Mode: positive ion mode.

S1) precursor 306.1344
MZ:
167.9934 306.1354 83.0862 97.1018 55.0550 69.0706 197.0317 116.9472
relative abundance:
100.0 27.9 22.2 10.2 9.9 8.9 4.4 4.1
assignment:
[C7H6NS2+] [C17H24NS2+ precursor] [C6H11+] [C7H13+] [C4H7+] [C5H9+] - -
Annotation: Best ion formula, uncertain: C17H24NS2+. RT 10.3 min.

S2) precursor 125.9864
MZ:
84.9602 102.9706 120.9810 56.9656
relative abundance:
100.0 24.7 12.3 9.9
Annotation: Reads as calcium adduct ion (CaC3H4NO2+). RT 10.2 min.

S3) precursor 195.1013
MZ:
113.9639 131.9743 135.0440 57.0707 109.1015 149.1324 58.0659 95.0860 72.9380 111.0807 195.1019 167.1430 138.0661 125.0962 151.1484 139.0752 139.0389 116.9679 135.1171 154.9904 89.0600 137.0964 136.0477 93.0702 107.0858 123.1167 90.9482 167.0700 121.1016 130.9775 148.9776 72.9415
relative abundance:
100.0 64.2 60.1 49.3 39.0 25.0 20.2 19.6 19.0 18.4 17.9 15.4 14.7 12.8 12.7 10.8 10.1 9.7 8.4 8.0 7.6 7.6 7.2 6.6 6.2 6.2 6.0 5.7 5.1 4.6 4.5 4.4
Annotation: C11H15O3+; most likely C11H14O3 as [M+H]+. No structure assigned. RT 10.3 min.

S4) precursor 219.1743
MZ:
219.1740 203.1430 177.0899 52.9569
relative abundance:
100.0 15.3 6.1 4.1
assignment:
[C15H23O+ precursor] [C14H19O+] - -
Annotation: Best ion formula, uncertain: C15H23O+. RT 10.2 min.

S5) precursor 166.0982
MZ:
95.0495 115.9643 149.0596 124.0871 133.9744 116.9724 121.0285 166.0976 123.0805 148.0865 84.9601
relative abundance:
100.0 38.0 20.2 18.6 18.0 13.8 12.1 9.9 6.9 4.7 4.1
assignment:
[C6H7O+] - - [C6H10N3+] - - - [C8H12N3O+ precursor] - [C8H10N3+] -
Annotation: C8H12N3O+; most likely C8H11N3O as [M+H]+. No structure assigned. RT 10.5 min.

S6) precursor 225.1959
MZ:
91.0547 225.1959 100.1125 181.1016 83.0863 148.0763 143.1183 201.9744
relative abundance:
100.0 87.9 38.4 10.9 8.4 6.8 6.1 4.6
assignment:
[C7H7+] [C13H25N2O+ precursor] [C6H14N+] - [C6H11+] - [C7H15N2O+] -
Annotation: C13H25N2O+; most likely C13H24N2O as [M+H]+. No structure assigned. RT 10.4 min.
Candidates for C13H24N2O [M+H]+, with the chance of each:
- Dicyclohexylurea, O=C(NC1CCCCC1)NC1CCCCC1 33%
- none of these 67%

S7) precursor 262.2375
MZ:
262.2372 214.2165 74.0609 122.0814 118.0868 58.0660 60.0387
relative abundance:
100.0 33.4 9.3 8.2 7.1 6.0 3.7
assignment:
[C14H32NO3+ precursor] [C13H28NO+] [C3H8NO+] [C4H12NO3+] [C5H12NO2+] [C3H8N+] -
Annotation: Tentatively N,N-bis(2-hydroxyethyl)decan-1-amine oxide, CCCCCCCCCC[N+]([O-])(CCO)CCO or a related isomer (C14H31NO3, [M+H]+). RT 10.2 min.
Candidates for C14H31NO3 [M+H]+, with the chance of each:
- N,N-bis(2-hydroxyethyl)decan-1-amine oxide, CCCCCCCCCC[N+]([O-])(CCO)CCO 40%
- none of these 60%

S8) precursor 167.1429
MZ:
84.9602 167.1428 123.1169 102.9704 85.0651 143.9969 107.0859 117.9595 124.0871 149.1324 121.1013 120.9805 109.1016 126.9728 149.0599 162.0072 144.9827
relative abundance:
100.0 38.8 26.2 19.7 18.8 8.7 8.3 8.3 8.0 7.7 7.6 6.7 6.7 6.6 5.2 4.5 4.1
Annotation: Best ion formula, uncertain: C11H19O+. This scan alone may not settle the call. Much of the strong signal is not assigned to this ion. RT 10.3 min.

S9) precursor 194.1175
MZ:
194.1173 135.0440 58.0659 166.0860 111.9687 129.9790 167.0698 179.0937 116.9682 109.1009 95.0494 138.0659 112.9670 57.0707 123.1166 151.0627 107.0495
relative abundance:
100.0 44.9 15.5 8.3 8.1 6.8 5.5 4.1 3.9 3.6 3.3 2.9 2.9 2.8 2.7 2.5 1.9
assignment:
[C11H16NO2+ precursor] [C8H7O2+] [C3H8N+] [C9H12NO2+] - - - - - [C8H13+] [C6H7O+] - - [C4H9+] [C9H15+] - [C7H7O+]
Annotation: Tentatively (4-carboxyphenyl)methyl-trimethylazanium, C[N+](C)(C)Cc1ccc(C(=O)O)cc1 or a related isomer (C11H16NO2, [M]+). RT 10.4 min.
Candidates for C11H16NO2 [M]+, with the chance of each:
- (4-carboxyphenyl)methyl-trimethylazanium, C[N+](C)(C)Cc1ccc(C(=O)O)cc1 33%
- (3-carboxyphenyl)methyl-trimethylazanium, C[N+](C)(C)Cc1cccc(C(=O)O)c1 6%
- none of these 61%

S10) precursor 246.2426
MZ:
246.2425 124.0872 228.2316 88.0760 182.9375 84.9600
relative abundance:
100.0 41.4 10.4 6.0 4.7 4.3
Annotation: The ion is C14H32NO2+. RT 10.2 min.

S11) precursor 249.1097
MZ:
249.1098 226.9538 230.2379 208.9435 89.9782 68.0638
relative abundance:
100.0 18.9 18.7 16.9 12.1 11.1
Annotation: Reads as inorganic or metal-containing ion. This scan alone may not settle the call. RT 10.2 min.

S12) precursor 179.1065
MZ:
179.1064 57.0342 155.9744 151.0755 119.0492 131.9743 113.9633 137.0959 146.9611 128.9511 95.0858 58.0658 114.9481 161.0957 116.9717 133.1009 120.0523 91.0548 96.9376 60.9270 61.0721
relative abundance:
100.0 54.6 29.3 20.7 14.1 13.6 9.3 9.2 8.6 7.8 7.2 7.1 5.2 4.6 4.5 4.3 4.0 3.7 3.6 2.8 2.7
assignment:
[C11H15O2+ precursor] [C3H5O+] - [C9H11O2+] [C8H7O+] - - [C9H13O+] - - [C7H11+] - - [C11H13O+] - [C10H13+] - [C7H7+] - - -
Annotation: C11H15O2+; most likely C11H14O2 as [M+H]+. No structure assigned. RT 10.4 min.

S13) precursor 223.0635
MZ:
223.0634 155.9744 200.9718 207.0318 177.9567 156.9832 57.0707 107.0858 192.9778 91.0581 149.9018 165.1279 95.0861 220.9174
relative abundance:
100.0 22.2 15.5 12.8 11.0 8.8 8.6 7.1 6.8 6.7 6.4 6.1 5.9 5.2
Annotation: Reads as inorganic or metal-containing ion. This scan alone may not settle the call. RT 10.3 min.

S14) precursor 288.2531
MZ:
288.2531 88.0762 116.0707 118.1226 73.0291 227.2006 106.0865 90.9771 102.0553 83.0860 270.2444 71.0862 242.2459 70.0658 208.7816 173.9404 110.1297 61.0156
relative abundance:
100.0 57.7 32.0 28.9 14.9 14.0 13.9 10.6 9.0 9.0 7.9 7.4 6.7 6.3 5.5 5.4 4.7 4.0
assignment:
[C16H34NO3+ precursor] [C4H10NO+] [C5H10NO2+] [C6H16NO+] [C3H5O2+] [C14H27O2+] [C4H12NO2+] - [C4H8NO2+] [C6H11+] [C16H32NO2+] [C5H11+] - [C4H8N+] - - - -
Annotation: C16H34NO3+; most likely C16H33NO3 as [M+H]+. No structure assigned. RT 10.3 min.
Candidates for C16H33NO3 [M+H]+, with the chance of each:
- Lauryl diethanolamide, CCCCCCCCCCCC(=O)N(CCO)CCO 30%
- none of these 70%

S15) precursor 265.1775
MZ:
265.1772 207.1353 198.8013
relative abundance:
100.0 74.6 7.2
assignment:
[C14H26NaO3+ precursor] [C11H20NaO2+] -
Annotation: Best ion formula, uncertain: C14H26NaO3+. This scan alone may not settle the call. RT 10.3 min.

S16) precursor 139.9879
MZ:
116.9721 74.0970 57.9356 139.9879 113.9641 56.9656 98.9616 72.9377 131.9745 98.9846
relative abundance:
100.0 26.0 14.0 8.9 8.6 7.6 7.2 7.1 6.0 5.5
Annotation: Reads as inorganic or metal-containing ion. RT 10.4 min.

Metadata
Study organism: Rattus norvegicus
Mass spectrometer: Q Exactive
Run details: method: wash method
Study: ONR Primary - Stool and Plasma
